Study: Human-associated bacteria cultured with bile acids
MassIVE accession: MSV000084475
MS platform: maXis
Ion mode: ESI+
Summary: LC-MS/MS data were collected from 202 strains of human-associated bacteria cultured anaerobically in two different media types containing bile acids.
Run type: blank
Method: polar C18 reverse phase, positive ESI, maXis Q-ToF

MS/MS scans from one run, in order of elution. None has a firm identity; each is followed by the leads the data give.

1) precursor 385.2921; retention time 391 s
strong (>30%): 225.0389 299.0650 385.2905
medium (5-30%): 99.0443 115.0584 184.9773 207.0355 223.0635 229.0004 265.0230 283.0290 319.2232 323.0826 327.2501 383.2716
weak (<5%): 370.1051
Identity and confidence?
Likely siloxane background ion. This scan alone may not settle the call. (p = 0.93)

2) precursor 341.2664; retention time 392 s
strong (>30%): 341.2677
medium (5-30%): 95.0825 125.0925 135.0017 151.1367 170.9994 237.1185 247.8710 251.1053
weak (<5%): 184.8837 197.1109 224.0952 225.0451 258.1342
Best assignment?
Best ion formula, uncertain: C20H37O4+. This scan alone may not settle the call.

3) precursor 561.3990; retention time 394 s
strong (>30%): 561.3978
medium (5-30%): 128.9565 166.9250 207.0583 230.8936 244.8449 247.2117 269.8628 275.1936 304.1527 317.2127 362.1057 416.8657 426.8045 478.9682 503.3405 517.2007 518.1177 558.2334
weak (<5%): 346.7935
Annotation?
Best ion formula, uncertain: C28H58NaO9+. This scan alone may not settle the call.

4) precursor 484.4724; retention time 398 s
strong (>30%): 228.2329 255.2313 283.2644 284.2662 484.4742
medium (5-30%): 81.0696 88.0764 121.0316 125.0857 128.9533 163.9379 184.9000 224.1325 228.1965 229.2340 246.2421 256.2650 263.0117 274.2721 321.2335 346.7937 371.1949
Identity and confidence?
Best ion formula, uncertain: C30H62NO3+. (p = 0.86).
Annotated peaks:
- 81.0696 C6H9+
- 88.0764 C4H10NO+
- 228.1965 C13H26NO2+
- 228.2329 C14H30NO+
- 246.2421 C14H32NO2+
- 255.2313 C16H31O2+
- 256.2650 C16H34NO+
- 283.2644 C18H35O2+
- 484.4742 precursor

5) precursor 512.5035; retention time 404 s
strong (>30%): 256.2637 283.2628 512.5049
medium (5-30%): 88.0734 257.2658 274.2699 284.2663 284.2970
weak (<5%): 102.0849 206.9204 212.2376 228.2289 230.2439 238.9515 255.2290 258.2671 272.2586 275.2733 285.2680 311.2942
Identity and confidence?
Composition C32H66NO3+; not identified further. This scan alone may not settle the call. (p = 0.94).
Annotated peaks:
- 256.2637 C16H34NO+
- 283.2628 C18H35O2+
- 311.2942 C20H39O2+
- 512.5049 precursor

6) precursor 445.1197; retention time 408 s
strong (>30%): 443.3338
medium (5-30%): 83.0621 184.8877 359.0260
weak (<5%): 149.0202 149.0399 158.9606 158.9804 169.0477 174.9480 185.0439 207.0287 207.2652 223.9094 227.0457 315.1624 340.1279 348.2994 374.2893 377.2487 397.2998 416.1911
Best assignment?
Best ion formula, uncertain: C23H20F3N2O2S+. Another ion of the same compound would help confirm this. Much of the strong signal is not assigned to this ion.

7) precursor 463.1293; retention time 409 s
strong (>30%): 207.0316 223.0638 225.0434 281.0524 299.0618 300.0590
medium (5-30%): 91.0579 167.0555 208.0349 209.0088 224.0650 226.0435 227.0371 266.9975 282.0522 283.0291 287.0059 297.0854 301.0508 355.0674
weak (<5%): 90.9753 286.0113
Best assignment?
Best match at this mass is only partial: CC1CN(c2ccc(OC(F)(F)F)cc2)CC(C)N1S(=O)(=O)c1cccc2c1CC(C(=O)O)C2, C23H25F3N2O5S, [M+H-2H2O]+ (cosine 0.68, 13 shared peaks). No confident formula.

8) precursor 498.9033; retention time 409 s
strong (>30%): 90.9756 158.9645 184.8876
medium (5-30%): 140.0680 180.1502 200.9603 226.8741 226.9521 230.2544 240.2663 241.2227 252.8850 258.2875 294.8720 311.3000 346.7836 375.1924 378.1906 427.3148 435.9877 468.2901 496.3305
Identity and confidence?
Likely inorganic or metal-containing ion. This scan alone may not settle the call. (p = 0.71)

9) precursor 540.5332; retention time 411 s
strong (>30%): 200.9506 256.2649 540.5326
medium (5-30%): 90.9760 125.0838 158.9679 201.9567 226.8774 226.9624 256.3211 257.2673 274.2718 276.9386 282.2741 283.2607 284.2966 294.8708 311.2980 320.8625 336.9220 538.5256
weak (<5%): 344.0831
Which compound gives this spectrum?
Best ion formula, uncertain: C34H70NO3+. This scan alone may not settle the call.

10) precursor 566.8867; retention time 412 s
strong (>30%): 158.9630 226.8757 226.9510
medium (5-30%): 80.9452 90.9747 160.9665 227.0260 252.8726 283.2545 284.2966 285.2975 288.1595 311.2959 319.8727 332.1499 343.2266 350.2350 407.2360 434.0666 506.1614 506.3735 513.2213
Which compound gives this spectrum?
Likely inorganic or metal-containing ion. This scan alone may not settle the call. (p = 0.78)

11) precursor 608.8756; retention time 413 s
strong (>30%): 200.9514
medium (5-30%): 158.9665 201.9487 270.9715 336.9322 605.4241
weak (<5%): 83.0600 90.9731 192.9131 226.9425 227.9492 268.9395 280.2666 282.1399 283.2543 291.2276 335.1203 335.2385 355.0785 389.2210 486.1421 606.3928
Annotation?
Likely inorganic or metal-containing ion. This scan alone may not settle the call. (p = 0.78)

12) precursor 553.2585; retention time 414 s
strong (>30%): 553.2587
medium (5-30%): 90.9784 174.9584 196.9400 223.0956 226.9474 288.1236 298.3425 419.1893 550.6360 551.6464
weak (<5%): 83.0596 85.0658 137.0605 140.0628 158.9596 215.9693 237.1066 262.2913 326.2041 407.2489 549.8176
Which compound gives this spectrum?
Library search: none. No confident formula. Low-mass fragments fit 137.0605 C8H9O2+, 85.0658 C5H9O+, 83.0596 C4H7N2+.

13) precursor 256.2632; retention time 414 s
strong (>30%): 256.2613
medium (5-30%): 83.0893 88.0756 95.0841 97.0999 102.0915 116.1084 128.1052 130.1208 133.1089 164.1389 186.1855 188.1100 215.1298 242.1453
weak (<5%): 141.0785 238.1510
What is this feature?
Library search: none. No confident formula. Low-mass fragments fit 102.0915 C5H12NO+, 88.0756 C4H10NO+.

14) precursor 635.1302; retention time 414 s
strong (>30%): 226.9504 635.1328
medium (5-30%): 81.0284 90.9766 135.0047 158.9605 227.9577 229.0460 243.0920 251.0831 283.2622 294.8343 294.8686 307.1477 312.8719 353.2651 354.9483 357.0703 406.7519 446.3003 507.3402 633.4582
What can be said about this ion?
Likely inorganic or metal-containing ion. This scan alone may not settle the call. (p = 0.78)

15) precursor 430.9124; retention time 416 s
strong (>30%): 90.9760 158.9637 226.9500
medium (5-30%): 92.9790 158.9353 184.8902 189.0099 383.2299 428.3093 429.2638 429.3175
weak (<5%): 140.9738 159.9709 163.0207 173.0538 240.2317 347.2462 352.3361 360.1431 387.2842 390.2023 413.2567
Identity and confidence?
Reads as salt cluster ion (C6H6O12Na7+). (p = 0.84)

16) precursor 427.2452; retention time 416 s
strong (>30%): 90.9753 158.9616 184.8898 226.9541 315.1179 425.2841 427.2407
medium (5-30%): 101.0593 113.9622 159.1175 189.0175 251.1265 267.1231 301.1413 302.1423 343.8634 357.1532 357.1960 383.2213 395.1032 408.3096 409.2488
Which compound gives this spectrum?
Best ion formula, uncertain: C24H36NaO5+. This scan alone may not settle the call.

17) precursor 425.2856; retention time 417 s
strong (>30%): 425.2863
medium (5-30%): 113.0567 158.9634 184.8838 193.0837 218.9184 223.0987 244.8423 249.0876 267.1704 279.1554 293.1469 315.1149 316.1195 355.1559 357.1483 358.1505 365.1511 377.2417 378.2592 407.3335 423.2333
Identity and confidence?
Best ion formula, uncertain: C22H42NaO6+. This scan alone may not settle the call.

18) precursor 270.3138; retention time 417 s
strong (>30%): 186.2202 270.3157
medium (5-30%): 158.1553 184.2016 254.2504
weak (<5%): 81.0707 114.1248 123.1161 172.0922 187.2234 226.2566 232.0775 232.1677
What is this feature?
Composition C18H40N+; not identified further. This scan alone may not settle the call.

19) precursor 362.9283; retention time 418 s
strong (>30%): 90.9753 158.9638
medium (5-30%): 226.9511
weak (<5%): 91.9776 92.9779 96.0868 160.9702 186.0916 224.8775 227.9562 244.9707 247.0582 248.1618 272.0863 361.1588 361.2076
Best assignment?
Likely inorganic or metal-containing ion. (p = 0.80)

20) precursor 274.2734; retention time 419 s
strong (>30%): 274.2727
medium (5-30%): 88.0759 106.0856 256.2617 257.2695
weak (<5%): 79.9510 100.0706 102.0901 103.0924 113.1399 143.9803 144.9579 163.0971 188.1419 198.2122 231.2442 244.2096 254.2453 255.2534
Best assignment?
Composition C16H36NO2+; not identified further.

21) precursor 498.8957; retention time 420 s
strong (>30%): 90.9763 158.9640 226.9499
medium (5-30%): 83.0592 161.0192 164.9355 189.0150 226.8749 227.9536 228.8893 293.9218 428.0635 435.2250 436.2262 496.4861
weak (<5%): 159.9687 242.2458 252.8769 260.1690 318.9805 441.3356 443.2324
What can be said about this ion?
Likely inorganic or metal-containing ion. (p = 0.80)

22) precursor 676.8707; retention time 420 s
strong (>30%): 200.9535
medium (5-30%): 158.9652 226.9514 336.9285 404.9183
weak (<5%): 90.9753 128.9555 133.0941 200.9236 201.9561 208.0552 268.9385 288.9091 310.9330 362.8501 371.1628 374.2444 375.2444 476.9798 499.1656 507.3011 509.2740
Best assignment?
Likely inorganic or metal-containing ion. (p = 0.80)
